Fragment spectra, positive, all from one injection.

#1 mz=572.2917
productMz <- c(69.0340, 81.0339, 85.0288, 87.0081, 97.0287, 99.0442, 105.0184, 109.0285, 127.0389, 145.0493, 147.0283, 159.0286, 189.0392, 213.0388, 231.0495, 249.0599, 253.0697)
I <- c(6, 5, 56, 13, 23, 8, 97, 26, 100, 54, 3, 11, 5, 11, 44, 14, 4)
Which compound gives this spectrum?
Best ion formula, uncertain: C24H46NO14+. (p = 0.65). Retention 352 s.
Assigned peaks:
- m/z 69.0340 C4H5O+
- m/z 81.0339 C5H5O+
- m/z 85.0288 C4H5O2+
- m/z 87.0081 C3H3O3+
- m/z 97.0287 C5H5O2+
- m/z 99.0442 C5H7O2+
- m/z 105.0184 C3H5O4+
- m/z 109.0285 C6H5O2+
- m/z 127.0389 C6H7O3+
- m/z 145.0493 C6H9O4+
- m/z 159.0286 C6H7O5+
- m/z 189.0392 C7H9O6+
- m/z 213.0388 C9H9O6+
- m/z 231.0495 C9H11O7+
- m/z 249.0599 C9H13O8+

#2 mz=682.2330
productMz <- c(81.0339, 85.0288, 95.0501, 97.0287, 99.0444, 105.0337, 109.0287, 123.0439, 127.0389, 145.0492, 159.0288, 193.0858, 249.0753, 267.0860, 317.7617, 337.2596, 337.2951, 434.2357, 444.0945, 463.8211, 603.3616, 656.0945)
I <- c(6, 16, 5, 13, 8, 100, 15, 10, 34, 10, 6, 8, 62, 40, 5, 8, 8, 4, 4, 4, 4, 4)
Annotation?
Best ion formula, uncertain: C31H40NO16+. (p = 0.74). Retention 352 s.
Assigned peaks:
- m/z 81.0339 C5H5O+
- m/z 85.0288 C4H5O2+
- m/z 95.0501 C6H7O+
- m/z 97.0287 C5H5O2+
- m/z 99.0444 C5H7O2+
- m/z 105.0337 C7H5O+
- m/z 109.0287 C6H5O2+
- m/z 123.0439 C7H7O2+
- m/z 127.0389 C6H7O3+
- m/z 145.0492 C6H9O4+
- m/z 159.0288 C6H7O5+
- m/z 193.0858 C11H13O3+
- m/z 249.0753 C13H13O5+
- m/z 267.0860 C13H15O6+

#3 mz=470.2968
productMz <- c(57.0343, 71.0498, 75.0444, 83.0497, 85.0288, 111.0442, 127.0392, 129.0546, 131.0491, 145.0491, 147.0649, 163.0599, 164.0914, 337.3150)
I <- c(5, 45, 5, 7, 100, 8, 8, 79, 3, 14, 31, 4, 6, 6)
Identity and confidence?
Low-mass fragments fit 129.0546 C6H9O3+, 127.0392 C6H7O3+, 111.0442 C6H7O2+, 85.0288 C4H5O2+, 83.0497 C5H7O+, 71.0498 C4H7O+. Tentative formulas, best first: C21H44NO10+, score 0.12. Retention 359 s.

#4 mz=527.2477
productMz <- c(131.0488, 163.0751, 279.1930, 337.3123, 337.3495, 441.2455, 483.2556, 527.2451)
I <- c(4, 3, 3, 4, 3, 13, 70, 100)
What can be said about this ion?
Tentative formulas, best first: C24H40NaO11+, score 0.15. Retention 360 s.

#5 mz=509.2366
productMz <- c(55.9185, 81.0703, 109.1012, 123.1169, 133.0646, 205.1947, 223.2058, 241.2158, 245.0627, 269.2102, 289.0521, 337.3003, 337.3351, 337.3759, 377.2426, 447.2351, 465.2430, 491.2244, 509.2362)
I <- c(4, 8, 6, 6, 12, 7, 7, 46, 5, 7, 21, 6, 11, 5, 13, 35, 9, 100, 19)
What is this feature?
Best ion formula, uncertain: C24H38NaO10+. A better scan would help confirm this. (p = 0.83). Retention 364 s.
Assigned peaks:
- m/z 81.0703 C6H9+
- m/z 109.1012 C8H13+
- m/z 123.1169 C9H15+
- m/z 133.0646 C9H9O+
- m/z 205.1947 C15H25+
- m/z 223.2058 C15H27O+
- m/z 241.2158 C15H29O2+
- m/z 245.0627 C8H14NaO7+
- m/z 269.2102 C16H29O3+
- m/z 289.0521 C9H14NaO9+
- m/z 447.2351 C23H36NaO7+ loss of CH2O3
- m/z 491.2244 C24H36NaO9+ loss of H2O
- m/z 509.2362 C24H38NaO10+ precursor

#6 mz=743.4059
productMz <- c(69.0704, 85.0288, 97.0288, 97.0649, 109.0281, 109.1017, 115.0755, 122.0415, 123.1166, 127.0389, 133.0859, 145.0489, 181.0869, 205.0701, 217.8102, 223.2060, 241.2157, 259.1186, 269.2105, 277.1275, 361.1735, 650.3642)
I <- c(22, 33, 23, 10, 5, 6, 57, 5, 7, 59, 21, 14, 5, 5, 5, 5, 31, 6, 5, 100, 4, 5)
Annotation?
Best ion formula, uncertain: C34H63O17+. Another ion of the same compound would help confirm this. (p = 0.77). Retention 367 s.
Assigned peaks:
- m/z 69.0704 C5H9+
- m/z 85.0288 C4H5O2+
- m/z 97.0288 C5H5O2+
- m/z 97.0649 C6H9O+
- m/z 109.0281 C6H5O2+
- m/z 109.1017 C8H13+
- m/z 115.0755 C6H11O2+
- m/z 123.1166 C9H15+
- m/z 127.0389 C6H7O3+
- m/z 133.0859 C6H13O3+
- m/z 145.0489 C6H9O4+
- m/z 181.0869 C10H13O3+
- m/z 205.0701 C8H13O6+
- m/z 223.2060 C15H27O+
- m/z 241.2157 C15H29O2+
- m/z 259.1186 C12H19O6+
- m/z 269.2105 C16H29O3+
- m/z 277.1275 C12H21O7+

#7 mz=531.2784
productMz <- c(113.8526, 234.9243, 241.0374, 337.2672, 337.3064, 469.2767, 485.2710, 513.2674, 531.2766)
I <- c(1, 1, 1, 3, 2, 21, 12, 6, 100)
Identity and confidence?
Ion C24H44NaO11+, likely [M+Na]+ of C24H44O11; structure open. A better scan would help confirm this. (p = 0.78). Retention 370 s.
Assigned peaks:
- m/z 337.3064 C20H42NaO2+
- m/z 469.2767 C23H42NaO8+ loss of CH2O3
- m/z 485.2710 C23H42NaO9+ loss of CH2O2
- m/z 513.2674 C24H42NaO10+ loss of H2O
- m/z 531.2766 C24H44NaO11+ precursor

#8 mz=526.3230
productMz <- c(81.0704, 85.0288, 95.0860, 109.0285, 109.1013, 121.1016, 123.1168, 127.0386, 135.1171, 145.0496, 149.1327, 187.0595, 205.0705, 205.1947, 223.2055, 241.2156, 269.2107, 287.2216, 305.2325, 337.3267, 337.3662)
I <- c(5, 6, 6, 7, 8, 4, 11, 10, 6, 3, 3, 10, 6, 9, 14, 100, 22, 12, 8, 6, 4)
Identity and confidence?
Best ion formula, uncertain: C24H48NO11+. A better scan would help confirm this. (p = 0.56). Retention 371 s.
Assigned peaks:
- m/z 81.0704 C6H9+
- m/z 85.0288 C4H5O2+
- m/z 95.0860 C7H11+
- m/z 109.0285 C6H5O2+
- m/z 109.1013 C8H13+
- m/z 123.1168 C9H15+
- m/z 127.0386 C6H7O3+
- m/z 135.1171 C10H15+
- m/z 187.0595 C8H11O5+
- m/z 205.0705 C8H13O6+
- m/z 205.1947 C15H25+
- m/z 223.2055 C15H27O+
- m/z 241.2156 C15H29O2+
- m/z 269.2107 C16H29O3+
- m/z 287.2216 C16H31O4+
- m/z 305.2325 C16H33O5+

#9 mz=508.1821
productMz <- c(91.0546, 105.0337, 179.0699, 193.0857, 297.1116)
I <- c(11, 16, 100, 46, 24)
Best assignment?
Ion C24H30NO11+, likely [M+NH4]+ of C24H26O11; structure open. A better scan would help confirm this. (p = 0.71). Retention 372 s.
Assigned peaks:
- m/z 91.0546 C7H7+
- m/z 105.0337 C7H5O+
- m/z 179.0699 C10H11O3+
- m/z 193.0857 C11H13O3+
- m/z 297.1116 C18H17O4+

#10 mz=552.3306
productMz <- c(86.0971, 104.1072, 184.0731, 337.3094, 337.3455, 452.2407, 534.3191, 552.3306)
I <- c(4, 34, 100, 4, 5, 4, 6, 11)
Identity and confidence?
A weak lead: LPC 18:2;O2, C26H50NO9P, [M+H]+. (p = 0.89). Retention 372 s.
Assigned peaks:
- m/z 86.0971 C5H12N+
- m/z 104.1072 C5H14NO+
- m/z 184.0731 C5H15NO4P+
- m/z 337.3455 C23H45O+
- m/z 534.3191 C26H49NO8P+ loss of H2O
- m/z 552.3306 C26H51NO9P+ precursor

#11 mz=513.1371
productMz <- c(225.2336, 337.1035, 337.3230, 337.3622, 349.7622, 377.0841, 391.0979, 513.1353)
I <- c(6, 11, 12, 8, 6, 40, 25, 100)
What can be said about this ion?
Best ion formula, uncertain: C24H26NaO11+. A better scan would help confirm this. Retention 373 s.

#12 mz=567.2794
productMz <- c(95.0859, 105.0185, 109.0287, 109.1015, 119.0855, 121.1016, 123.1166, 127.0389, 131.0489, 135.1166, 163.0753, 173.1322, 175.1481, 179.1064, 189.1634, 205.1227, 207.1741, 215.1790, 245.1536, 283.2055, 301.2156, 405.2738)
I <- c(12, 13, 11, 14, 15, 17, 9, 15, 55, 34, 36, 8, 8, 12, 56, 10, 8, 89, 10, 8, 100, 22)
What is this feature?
[M+H]+ of C29H42O11; a weak lead is C=C1CCC2C(C)(COC3OC(COC(=O)CC(=O)O)C(O)C(O)C3O)CCCC2(C)C1CCC1=CCOC1=O or something close to it. (p = 0.69). Retention 392 s.
Assigned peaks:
- m/z 95.0859 C7H11+
- m/z 105.0185 C3H5O4+
- m/z 109.0287 C6H5O2+
- m/z 109.1015 C8H13+
- m/z 119.0855 C9H11+
- m/z 121.1016 C9H13+
- m/z 123.1166 C9H15+
- m/z 127.0389 C6H7O3+
- m/z 131.0489 C9H7O+
- m/z 135.1166 C10H15+
- m/z 163.0753 C10H11O2+
- m/z 173.1322 C13H17+
- m/z 175.1481 C13H19+
- m/z 179.1064 C11H15O2+
- m/z 189.1634 C14H21+
- m/z 205.1227 C13H17O2+
- m/z 207.1741 C14H23O+
- m/z 215.1790 C16H23+
- m/z 245.1536 C16H21O2+
- m/z 283.2055 C20H27O+
- m/z 301.2156 C20H29O2+
Ranked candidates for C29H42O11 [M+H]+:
- C=C1CCC2C(C)(COC3OC(COC(=O)CC(=O)O)C(O)C(O)C3O)CCCC2(C)C1CCC1=CCOC1=O: 0.14
- none of these: 0.86

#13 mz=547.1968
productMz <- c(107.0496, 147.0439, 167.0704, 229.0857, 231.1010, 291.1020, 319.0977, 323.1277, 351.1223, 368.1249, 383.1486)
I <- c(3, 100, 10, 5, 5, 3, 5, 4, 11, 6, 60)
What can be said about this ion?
Ion C31H31O9+, likely [M+H]+ of C31H30O9; structure open. (p = 0.74). Retention 399 s.
Assigned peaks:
- m/z 147.0439 C9H7O2+
- m/z 167.0704 C9H11O3+
- m/z 229.0857 C14H13O3+
- m/z 231.1010 C14H15O3+
- m/z 319.0977 C20H15O4+
- m/z 323.1277 C20H19O4+
- m/z 351.1223 C21H19O5+
- m/z 383.1486 C22H23O6+

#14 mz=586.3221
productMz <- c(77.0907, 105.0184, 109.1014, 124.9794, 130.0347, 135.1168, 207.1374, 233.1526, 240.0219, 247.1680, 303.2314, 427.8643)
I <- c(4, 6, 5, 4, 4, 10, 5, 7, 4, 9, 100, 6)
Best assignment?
Best ion formula, uncertain: C29H48NO11+. Another ion of the same compound would help confirm this. (p = 0.72). Retention 408 s.
Assigned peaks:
- m/z 105.0184 C3H5O4+
- m/z 109.1014 C8H13+
- m/z 135.1168 C10H15+
- m/z 207.1374 C13H19O2+
- m/z 303.2314 C20H31O2+

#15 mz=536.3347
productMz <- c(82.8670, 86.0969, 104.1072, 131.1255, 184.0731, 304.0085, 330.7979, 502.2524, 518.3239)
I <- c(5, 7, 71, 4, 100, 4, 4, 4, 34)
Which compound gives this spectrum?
A weak lead: LPC 18:2;O, C26H50NO8P, [M+H]+. (p = 0.94). Retention 412 s.
Assigned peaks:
- m/z 86.0969 C5H12N+
- m/z 104.1072 C5H14NO+
- m/z 184.0731 C5H15NO4P+
- m/z 518.3239 C26H49NO7P+ loss of H2O

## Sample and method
Organism or sample type: Alpinia officinarum
Instrument: Orbitrap Fusion
Material: stem
Setting: botanical garden, adult live plants
Title: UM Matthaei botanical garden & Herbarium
Tags: Plant peptides
